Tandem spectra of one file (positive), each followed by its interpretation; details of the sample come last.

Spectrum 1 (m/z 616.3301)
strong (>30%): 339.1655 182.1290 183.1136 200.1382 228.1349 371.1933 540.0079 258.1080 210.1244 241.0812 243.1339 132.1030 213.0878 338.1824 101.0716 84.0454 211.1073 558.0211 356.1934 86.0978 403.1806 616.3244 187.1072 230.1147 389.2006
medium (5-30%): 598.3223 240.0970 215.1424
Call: Ion C26H46N7O10+, likely [M+H]+ of C26H45N7O10; structure open. Estimated probability 0.87. tR 2.8 min.
Assigned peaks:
m/z 598.3223 C26H44N7O9+ loss of H2O
m/z 403.1806 C11H27N6O10+
m/z 389.2006 C11H29N6O9+
m/z 339.1655 C14H27O9+
m/z 243.1339 C11H19N2O4+
m/z 228.1349 C10H18N3O3+
m/z 215.1424 C13H17N3+•
m/z 213.0878 C9H13N2O4+
m/z 211.1073 C8H13N5O2+•
m/z 210.1244 C10H16N3O2+
m/z 183.1136 C9H15N2O2+
m/z 182.1290 C9H16N3O+
m/z 132.1030 C6H14NO2+
m/z 101.0716 C4H9N2O+
m/z 84.0454 C4H6NO+
Possible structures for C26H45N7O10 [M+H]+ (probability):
CC(C)CC(NC(=O)C(CCC(=O)O)NC(=O)C(CCC(N)=O)NC(=O)C(NC(=O)C(N)CCC(N)=O)C(C)C)C(=O)O (in silico): 14%
CCC(C)C(NC(=O)C(CCC(=O)O)NC(=O)C(CCC(N)=O)NC(=O)C(NC(=O)C(N)CCC(N)=O)C(C)C)C(=O)O (in silico): 4%
not listed: 82%

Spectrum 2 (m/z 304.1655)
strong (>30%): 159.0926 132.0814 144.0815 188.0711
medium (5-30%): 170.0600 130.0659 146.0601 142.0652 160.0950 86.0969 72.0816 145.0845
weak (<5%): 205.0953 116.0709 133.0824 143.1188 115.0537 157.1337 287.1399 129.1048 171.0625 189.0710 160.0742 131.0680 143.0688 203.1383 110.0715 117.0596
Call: [M+H]+ of C16H21N3O3; probably tryptophylvaline, CC(C)C(NC(=O)C(N)Cc1c[nH]c2ccccc12)C(=O)O or a near isomer. Likely class: Carboxylic acids and derivatives. Estimated probability 0.71. tR 2.9 min.
Assigned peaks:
m/z 188.0711 C11H10NO2+ loss of C5H12N2O
m/z 170.0600 C11H8NO+ loss of C5H14N2O2
m/z 159.0926 C10H11N2+ loss of C6H11NO3
m/z 146.0601 C9H8NO+ loss of C7H14N2O2
m/z 144.0815 C10H10N+ loss of C6H12N2O3
m/z 143.1188 C7H15N2O+ loss of C9H7NO2
m/z 142.0652 C10H8N+ loss of C6H14N2O3
m/z 132.0814 C9H10N+ loss of C7H12N2O3
m/z 130.0659 C9H8N+ loss of C7H14N2O3
m/z 116.0709 C5H10NO2+ loss of C11H12N2O
m/z 86.0969 C5H12N+
m/z 72.0816 C4H10N+
Possible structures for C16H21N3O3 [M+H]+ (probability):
tryptophylvaline, CC(C)C(NC(=O)C(N)Cc1c[nH]c2ccccc12)C(=O)O: 71%
not listed: 29%

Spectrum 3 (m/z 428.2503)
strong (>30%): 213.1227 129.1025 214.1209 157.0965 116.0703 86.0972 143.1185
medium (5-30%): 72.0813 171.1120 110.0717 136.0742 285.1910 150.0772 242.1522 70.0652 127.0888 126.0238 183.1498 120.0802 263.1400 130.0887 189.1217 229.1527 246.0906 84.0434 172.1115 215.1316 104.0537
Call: [M+H]+ of C19H33N5O6; a weak lead is CC(C)C(NC(=O)CN)C(=O)NCC(=O)NC(C(=O)N1CCCC1C(=O)O)C(C)C or something close to it. Likely class: Polypeptides. Estimated probability 0.57. tR 2.9 min.
Assigned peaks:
m/z 263.1400 C14H19N2O3+ loss of C5H15N3O3
m/z 213.1227 C8H15N5O2+•
m/z 183.1498 C10H19N2O+
m/z 143.1185 C7H15N2O+
m/z 129.1025 C6H13N2O+
m/z 120.0802 C8H10N+
m/z 116.0703 C5H10NO2+
m/z 110.0717 C5H8N3+
m/z 86.0972 C5H12N+
m/z 72.0813 C4H10N+
m/z 70.0652 C4H8N+
Possible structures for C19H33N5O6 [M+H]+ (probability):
CC(C)C(NC(=O)CN)C(=O)NCC(=O)NC(C(=O)N1CCCC1C(=O)O)C(C)C: 57%
not listed: 43%

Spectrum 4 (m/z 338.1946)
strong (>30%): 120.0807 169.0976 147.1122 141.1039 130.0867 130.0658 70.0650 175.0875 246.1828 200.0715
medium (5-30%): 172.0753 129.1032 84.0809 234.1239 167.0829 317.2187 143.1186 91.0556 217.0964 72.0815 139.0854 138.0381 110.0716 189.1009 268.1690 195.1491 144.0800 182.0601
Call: Low-mass fragments fit 143.1186 C7H15N2O+, 130.0867 C6H12NO2+, 130.0658 C9H8N+, 129.1032 C6H13N2O+, 120.0807 C8H10N+, 110.0716 C5H8N3+, 84.0809 C5H10N+, 72.0815 C4H10N+, 70.0650 C4H8N+. No formula scored well. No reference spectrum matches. tR 2.9 min.

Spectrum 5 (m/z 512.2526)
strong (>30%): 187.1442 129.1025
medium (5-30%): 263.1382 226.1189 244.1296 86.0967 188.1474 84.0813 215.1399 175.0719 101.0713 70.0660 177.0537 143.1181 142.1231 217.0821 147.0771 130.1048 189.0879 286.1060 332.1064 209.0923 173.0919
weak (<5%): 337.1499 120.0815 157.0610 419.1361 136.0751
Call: Low-mass fragments fit 173.0919 C7H13N2O3+, 147.0771 C5H11N2O3+, 142.1231 C8H16NO+, 101.0713 C4H9N2O+, 86.0967 C5H12N+, 84.0813 C5H10N+, 70.0660 C4H8N+. No formula scored well. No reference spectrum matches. tR 3.1 min.

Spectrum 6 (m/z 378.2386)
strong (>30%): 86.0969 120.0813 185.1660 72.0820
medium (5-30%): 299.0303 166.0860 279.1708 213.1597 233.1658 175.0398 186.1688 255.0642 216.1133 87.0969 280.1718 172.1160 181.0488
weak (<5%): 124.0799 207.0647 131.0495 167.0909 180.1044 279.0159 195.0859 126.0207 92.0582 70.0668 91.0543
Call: [M+H]+ of C20H31N3O4; a weak lead is Val-Ile-Phe, CCC(C)C(NC(=O)C(N)C(C)C)C(=O)NC(Cc1ccccc1)C(=O)O or something close to it. Likely class: Polypeptides. Estimated probability 0.52. tR 3.6 min.
Assigned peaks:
m/z 279.1708 C15H23N2O3+ loss of C5H9NO
m/z 233.1658 C14H21N2O+ loss of C6H11NO3
m/z 216.1133 C12H14N3O+ loss of C8H18O3
m/z 213.1597 C11H21N2O2+ loss of C9H11NO2
m/z 185.1660 C10H21N2O+ loss of C10H11NO3
m/z 175.0398 C10H7O3+
m/z 166.0860 C9H12NO2+
m/z 131.0495 C9H7O+
m/z 120.0813 C8H10N+
m/z 86.0969 C5H12N+
m/z 72.0820 C4H10N+
Possible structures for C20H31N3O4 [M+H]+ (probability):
Val-Leu-Phe, CC(C)CC(NC(=O)C(N)C(C)C)C(=O)NC(Cc1ccccc1)C(=O)O: 19%
Val-Ile-Phe, CCC(C)C(NC(=O)C(N)C(C)C)C(=O)NC(Cc1ccccc1)C(=O)O: 8%
not listed: 73%

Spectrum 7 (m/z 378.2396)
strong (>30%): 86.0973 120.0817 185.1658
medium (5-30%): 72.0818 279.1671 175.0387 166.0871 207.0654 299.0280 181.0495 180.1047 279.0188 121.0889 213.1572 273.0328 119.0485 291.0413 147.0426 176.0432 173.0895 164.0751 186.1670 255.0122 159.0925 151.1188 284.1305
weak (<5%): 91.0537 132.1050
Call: [M+H]+ of C20H31N3O4; a weak lead is Val-Ile-Phe, CCC(C)C(NC(=O)C(N)C(C)C)C(=O)NC(Cc1ccccc1)C(=O)O or something close to it. Estimated probability 0.52. tR 3.6 min.
Assigned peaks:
m/z 207.0654 C11H11O4+ loss of C9H21N3
m/z 185.1658 C10H21N2O+ loss of C10H11NO3
m/z 181.0495 C9H9O4+ loss of C11H23N3
m/z 175.0387 C10H7O3+
m/z 166.0871 C9H12NO2+
m/z 159.0925 C10H11N2+
m/z 120.0817 C8H10N+
m/z 91.0537 C7H7+
m/z 86.0973 C5H12N+
m/z 72.0818 C4H10N+
Possible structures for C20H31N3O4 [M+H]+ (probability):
Val-Leu-Phe, CC(C)CC(NC(=O)C(N)C(C)C)C(=O)NC(Cc1ccccc1)C(=O)O: 19%
Val-Ile-Phe, CCC(C)C(NC(=O)C(N)C(C)C)C(=O)NC(Cc1ccccc1)C(=O)O: 8%
not listed: 73%

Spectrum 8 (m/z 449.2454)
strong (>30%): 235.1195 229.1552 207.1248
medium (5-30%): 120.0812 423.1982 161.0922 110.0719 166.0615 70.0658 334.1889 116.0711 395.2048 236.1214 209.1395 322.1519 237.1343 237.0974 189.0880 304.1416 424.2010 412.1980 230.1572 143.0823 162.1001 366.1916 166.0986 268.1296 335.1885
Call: Probably not a sample metabolite as such: magnesium adduct ion, MgC17H37N4O8+. Estimated probability 0.81. tR 3.7 min.

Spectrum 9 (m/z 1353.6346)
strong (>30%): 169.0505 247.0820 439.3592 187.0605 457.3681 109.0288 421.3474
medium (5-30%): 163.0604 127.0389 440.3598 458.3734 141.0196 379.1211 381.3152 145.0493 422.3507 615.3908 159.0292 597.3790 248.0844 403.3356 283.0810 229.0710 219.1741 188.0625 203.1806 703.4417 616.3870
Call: Ion C63H101O31+, likely [M+H]+ of C63H100O31; structure open. Likely class: Organooxygen compounds. Estimated probability 0.89. tR 4.5 min.
Assigned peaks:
m/z 457.3681 C30H49O3+
m/z 439.3592 C30H47O2+
m/z 421.3474 C30H45O+
m/z 403.3356 C30H43+
m/z 381.3152 C27H41O+
m/z 283.0810 C13H15O7+
m/z 247.0820 C10H15O7+
m/z 229.0710 C10H13O6+
m/z 219.1741 C15H23O+
m/z 203.1806 C15H23+
m/z 187.0605 C8H11O5+
m/z 169.0505 C8H9O4+
m/z 163.0604 C6H11O5+
m/z 159.0292 C6H7O5+
m/z 145.0493 C6H9O4+
m/z 141.0196 C6H5O4+
m/z 127.0389 C6H7O3+
m/z 109.0288 C6H5O2+
Possible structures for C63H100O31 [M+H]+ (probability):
CC(=O)OCC1OC(OC2C(O)COC(OC3C(O)C(C)(C)CC4C5=CCC6C7(C)CCC(OC8OC(C(=O)O)C(O)C(O)C8OC8OC(CO)C(O)C(O)C8OC8OC(CO)C(O)C(O)C8O)C(C)(CO)C7CCC6(C)C5(C)CCC43C)C2O)C(O)C(O)C1OC(C)=O (in silico): 7%
CC(=O)OCC1OC(OC2C(O)COC(OC3C(O)C(C)(C)CC4C5=CCC6C7(C)CCC(OC8OC(C(=O)O)C(O)C(O)C8OC8OC(CO)C(O)C(O)C8OC8OC(CO)C(O)C(O)C8O)C(C)(CO)C7CCC6(C)C5(C)CCC43C)C2O)C(O)C(OC(C)=O)C1O (in silico): 5%
not listed: 88%

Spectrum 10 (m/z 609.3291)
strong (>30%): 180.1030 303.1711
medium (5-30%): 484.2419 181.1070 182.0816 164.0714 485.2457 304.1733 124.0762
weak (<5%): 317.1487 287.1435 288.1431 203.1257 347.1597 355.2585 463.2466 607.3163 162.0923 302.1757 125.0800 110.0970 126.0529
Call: Ion C33H45N4O7+, likely [M+H]+ of C33H44N4O7; structure open. Likely class: Tetrapyrroles and derivatives. Estimated probability 0.86. tR 4.7 min.
Assigned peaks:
m/z 303.1711 C17H23N2O3+
m/z 287.1435 C21H19O+
m/z 182.0816 C9H12NO3+
m/z 180.1030 C10H14NO2+
m/z 164.0714 C9H10NO2+
m/z 124.0762 C7H10NO+
Possible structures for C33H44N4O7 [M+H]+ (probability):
CCC1=C(C)C(Cc2[nH]c(Cc3[nH]c(CC4NC(=O)C(C)=C4CCO)c(C)c3CCC(=O)O)c(CCC(=O)O)c2C)NC1=O: 30%
CC=C1C(=O)NC(Cc2[nH]c(Cc3[nH]c(=CC4NC(=O)C(C)C4CC)c(=CO)c3CCC(=O)O)c(CCC(=O)O)c2C)C1C: 4%
CCC1C(=O)NC(Cc2[nH]c(Cc3[nH]c(C=C4NC(=O)C(C)C4CC)c(C)c3CCC(=O)O)c(CCC(=O)O)c2C)C1=CO: 4%
not listed: 62%

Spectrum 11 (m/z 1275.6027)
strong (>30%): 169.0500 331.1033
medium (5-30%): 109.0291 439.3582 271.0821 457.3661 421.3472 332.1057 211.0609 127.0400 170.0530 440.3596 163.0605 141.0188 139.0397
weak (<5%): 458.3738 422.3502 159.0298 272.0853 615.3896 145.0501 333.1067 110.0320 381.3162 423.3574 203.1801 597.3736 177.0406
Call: [M+H]+ of C61H94O28; probably Soyasaponin Af, CC(=O)OCC1OC(OC2C(O)COC(OC3C(O)C(C)(C)CC4C5=CCC6C7(C)CCC(OC8OC(C(=O)O)C(O)C(O)C8OC8OC(CO)C(O)C(O)C8O)C(C)(CO)C7CCC6(C)C5(C)CCC43C)C2O)C(OC(C)=O)C(OC(C)=O)C1OC(C)=O or a near isomer. Likely class: Organooxygen compounds. Estimated probability 0.78. tR 5.2 min.
Assigned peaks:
m/z 439.3582 C30H47O2+
m/z 421.3472 C30H45O+
m/z 331.1033 C14H19O9+
m/z 271.0821 C12H15O7+
m/z 211.0609 C10H11O5+
m/z 169.0500 C8H9O4+
m/z 163.0605 C6H11O5+
m/z 141.0188 C6H5O4+
m/z 139.0397 C7H7O3+
m/z 127.0400 C6H7O3+
m/z 109.0291 C6H5O2+
Possible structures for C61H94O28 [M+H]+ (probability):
Soyasaponin Af, CC(=O)OCC1OC(OC2C(O)COC(OC3C(O)C(C)(C)CC4C5=CCC6C7(C)CCC(OC8OC(C(=O)O)C(O)C(O)C8OC8OC(CO)C(O)C(O)C8O)C(C)(CO)C7CCC6(C)C5(C)CCC43C)C2O)C(OC(C)=O)C(OC(C)=O)C1OC(C)=O: 78%
not listed: 22%

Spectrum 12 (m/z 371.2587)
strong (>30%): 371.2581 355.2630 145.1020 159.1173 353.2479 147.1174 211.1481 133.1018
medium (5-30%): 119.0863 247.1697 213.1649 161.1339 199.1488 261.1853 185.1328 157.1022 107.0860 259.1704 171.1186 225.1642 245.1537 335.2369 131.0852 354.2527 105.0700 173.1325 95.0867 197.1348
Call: Ion formula C24H35O3+; adduct and structure open. May be an in-source fragment. Estimated probability 0.99. tR 5.3 min.
Assigned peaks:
m/z 371.2581 C24H35O3+ (precursor)
m/z 353.2479 C24H33O2+ loss of H2O
m/z 335.2369 C24H31O+ loss of 2 H2O
m/z 261.1853 C17H25O2+ loss of C7H10O
m/z 259.1704 C17H23O2+ loss of C7H12O
m/z 247.1697 C16H23O2+ loss of C8H12O
m/z 245.1537 C16H21O2+ loss of C8H14O
m/z 225.1642 C17H21+ loss of C7H14O3
m/z 213.1649 C16H21+ loss of C8H14O3
m/z 211.1481 C16H19+ loss of C8H16O3
m/z 199.1488 C15H19+ loss of C9H16O3
m/z 185.1328 C14H17+ loss of C10H18O3
m/z 173.1325 C13H17+ loss of C11H18O3
m/z 161.1339 C12H17+
m/z 159.1173 C12H15+
m/z 157.1022 C12H13+
m/z 147.1174 C11H15+
m/z 145.1020 C11H13+
m/z 133.1018 C10H13+
m/z 131.0852 C10H11+
m/z 119.0863 C9H11+
m/z 107.0860 C8H11+
m/z 105.0700 C8H9+
m/z 95.0867 C7H11+

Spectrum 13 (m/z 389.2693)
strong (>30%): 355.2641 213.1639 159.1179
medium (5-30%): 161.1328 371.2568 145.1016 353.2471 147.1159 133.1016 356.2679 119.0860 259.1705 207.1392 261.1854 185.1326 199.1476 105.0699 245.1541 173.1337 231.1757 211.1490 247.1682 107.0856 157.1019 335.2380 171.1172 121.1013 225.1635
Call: Ion formula C24H37O4+; adduct and structure open. Estimated probability 1.00. tR 5.3 min.
Assigned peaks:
m/z 353.2471 C24H33O2+ loss of 2 H2O
m/z 335.2380 C24H31O+ loss of 3 H2O
m/z 261.1854 C17H25O2+ loss of C7H12O2
m/z 259.1705 C17H23O2+ loss of C7H14O2
m/z 245.1541 C16H21O2+ loss of C8H16O2
m/z 231.1757 C16H23O+ loss of C8H14O3
m/z 225.1635 C17H21+ loss of C7H16O4
m/z 213.1639 C16H21+ loss of C8H16O4
m/z 211.1490 C16H19+ loss of C8H18O4
m/z 207.1392 C13H19O2+ loss of C11H18O2
m/z 185.1326 C14H17+
m/z 173.1337 C13H17+
m/z 171.1172 C13H15+
m/z 161.1328 C12H17+
m/z 159.1179 C12H15+
m/z 157.1019 C12H13+
m/z 145.1016 C11H13+
m/z 133.1016 C10H13+
m/z 121.1013 C9H13+
m/z 119.0860 C9H11+
m/z 107.0856 C8H11+
m/z 105.0699 C8H9+

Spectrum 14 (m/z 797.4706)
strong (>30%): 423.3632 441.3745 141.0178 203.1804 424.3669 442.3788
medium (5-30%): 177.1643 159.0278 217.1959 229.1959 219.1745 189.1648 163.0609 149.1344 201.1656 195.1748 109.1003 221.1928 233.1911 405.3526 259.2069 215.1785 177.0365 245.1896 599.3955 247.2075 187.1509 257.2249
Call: [M+H]+ of C42H68O14; a weak lead is Soyasaponin III, CC1(C)CC(O)C2(C)CCC3(C)C(=CCC4C5(C)CCC(OC6OC(C(=O)O)C(O)C(O)C6OC6OC(CO)C(O)C(O)C6O)C(C)(CO)C5CCC43C)C2C1 or something close to it. Likely class: Prenol lipids. Estimated probability 0.67. tR 5.5 min.
Assigned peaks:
m/z 599.3955 C36H55O7+ loss of C6H14O7
m/z 441.3745 C30H49O2+
m/z 423.3632 C30H47O+
m/z 405.3526 C30H45+
m/z 259.2069 C18H27O+
m/z 247.2075 C17H27O+
m/z 245.1896 C17H25O+
m/z 233.1911 C16H25O+
m/z 229.1959 C17H25+
m/z 219.1745 C15H23O+
m/z 217.1959 C16H25+
m/z 203.1804 C15H23+
m/z 195.1748 C13H23O+
m/z 189.1648 C14H21+
m/z 177.1643 C13H21+
m/z 163.0609 C6H11O5+
m/z 141.0178 C6H5O4+
Possible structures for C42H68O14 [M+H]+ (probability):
Soyasaponin III, CC1(C)CC(O)C2(C)CCC3(C)C(=CCC4C5(C)CCC(OC6OC(C(=O)O)C(O)C(O)C6OC6OC(CO)C(O)C(O)C6O)C(C)(CO)C5CCC43C)C2C1: 67%
CC1(C)CC2C3=CCC4C5(C)CCC(OC6OC(C(=O)O)C(O)C(O)C6OC6OC(CO)C(O)C(O)C6O)C(C)(CO)C5CCC4(C)C3(C)CCC2(C)CC1O: 7%
not listed: 26%

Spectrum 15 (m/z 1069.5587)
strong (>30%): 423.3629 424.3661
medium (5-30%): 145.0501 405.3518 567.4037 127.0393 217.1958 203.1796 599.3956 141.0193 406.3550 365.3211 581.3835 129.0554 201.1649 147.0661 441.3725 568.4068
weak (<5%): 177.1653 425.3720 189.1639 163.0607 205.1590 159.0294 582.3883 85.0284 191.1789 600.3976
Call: [M+H]+ of C54H84O21; probably Soyasaponin bg, CC1=C(O)C(=O)CC(OC2CC(C)(C)CC3C4=CCC5C6(C)CCC(OC7OC(C(=O)O)C(O)C(O)C7OC7OC(CO)C(O)C(O)C7OC7OC(C)C(O)C(O)C7O)C(C)(CO)C6CCC5(C)C4(C)CCC23C)O1 or a near isomer. Estimated probability 0.72. tR 5.7 min.
Assigned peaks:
m/z 599.3956 C36H55O7+
m/z 441.3725 C30H49O2+
m/z 423.3629 C30H47O+
m/z 405.3518 C30H45+
m/z 365.3211 C27H41+
m/z 217.1958 C16H25+
m/z 205.1590 C14H21O+
m/z 203.1796 C15H23+
m/z 201.1649 C15H21+
m/z 189.1639 C14H21+
m/z 177.1653 C13H21+
m/z 163.0607 C6H11O5+
m/z 159.0294 C6H7O5+
m/z 147.0661 C6H11O4+
m/z 145.0501 C6H9O4+
m/z 141.0193 C6H5O4+
m/z 129.0554 C6H9O3+
m/z 127.0393 C6H7O3+
Possible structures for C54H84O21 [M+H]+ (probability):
Soyasaponin bg, CC1=C(O)C(=O)CC(OC2CC(C)(C)CC3C4=CCC5C6(C)CCC(OC7OC(C(=O)O)C(O)C(O)C7OC7OC(CO)C(O)C(O)C7OC7OC(C)C(O)C(O)C7O)C(C)(CO)C6CCC5(C)C4(C)CCC23C)O1: 72%
not listed: 28%

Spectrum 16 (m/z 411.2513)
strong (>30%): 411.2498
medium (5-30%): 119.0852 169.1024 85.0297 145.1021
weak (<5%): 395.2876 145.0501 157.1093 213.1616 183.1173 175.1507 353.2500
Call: Tentative composition C24H36NaO4+. Estimated probability 0.72. tR 5.9 min.
Assigned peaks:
m/z 411.2498 C24H36NaO4+ (precursor)
m/z 353.2500 C24H33O2+ loss of H3NaO2
m/z 183.1173 C14H15+
m/z 169.1024 C13H13+
m/z 145.1021 C11H13+
m/z 145.0501 C6H9O4+
m/z 119.0852 C9H11+
m/z 85.0297 C4H5O2+
Possible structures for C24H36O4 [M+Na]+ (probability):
CC=C(C)C1C(C=CC=C(C)C(C)=O)C2CC(OC)C(C)(O)CC2C2OC21C: 11%
not listed: 89%

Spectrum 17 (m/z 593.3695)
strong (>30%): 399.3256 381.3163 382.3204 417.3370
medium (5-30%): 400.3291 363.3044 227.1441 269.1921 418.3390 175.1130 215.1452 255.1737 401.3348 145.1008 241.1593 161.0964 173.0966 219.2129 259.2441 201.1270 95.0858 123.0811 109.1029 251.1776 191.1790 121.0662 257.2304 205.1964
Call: Ion C33H53O9+, likely [M+H]+ of C33H52O9; structure open. Estimated probability 0.74. tR 6.1 min.
Assigned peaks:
m/z 417.3370 C27H45O3+ loss of C6H8O6
m/z 399.3256 C27H43O2+ loss of C6H10O7
m/z 381.3163 C27H41O+
m/z 363.3044 C27H39+
m/z 269.1921 C19H25O+
m/z 259.2441 C19H31+
m/z 241.1593 C17H21O+
m/z 227.1441 C16H19O+
m/z 205.1964 C15H25+
m/z 201.1270 C14H17O+
m/z 175.1130 C12H15O+
m/z 173.0966 C12H13O+
m/z 161.0964 C11H13O+
m/z 145.1008 C11H13+
m/z 123.0811 C8H11O+
m/z 95.0858 C7H11+

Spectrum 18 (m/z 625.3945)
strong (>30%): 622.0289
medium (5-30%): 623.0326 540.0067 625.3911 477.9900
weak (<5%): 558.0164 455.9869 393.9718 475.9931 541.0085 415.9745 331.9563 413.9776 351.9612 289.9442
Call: Tentative composition C34H57O10+. The call may need more than this one scan. Some main peaks are unassigned, so the spectrum may be mixed. tR 6.8 min.

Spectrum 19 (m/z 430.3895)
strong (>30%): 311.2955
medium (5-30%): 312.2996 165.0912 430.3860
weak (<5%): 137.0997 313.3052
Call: Ion formula C25H52NO4+; adduct and structure open. This scan alone may not settle the call. Estimated probability 0.96. tR 7.4 min.
Assigned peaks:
m/z 430.3860 C25H52NO4+ (precursor)
m/z 311.2955 C20H39O2+ loss of C5H13NO2
m/z 165.0912 C10H13O2+

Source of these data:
Organism: Acinonyx jubatus
Mass spectrometer: maXis
Material: feces
Health: unhealthy (liver necrosis syndrome or other condition)
Dataset: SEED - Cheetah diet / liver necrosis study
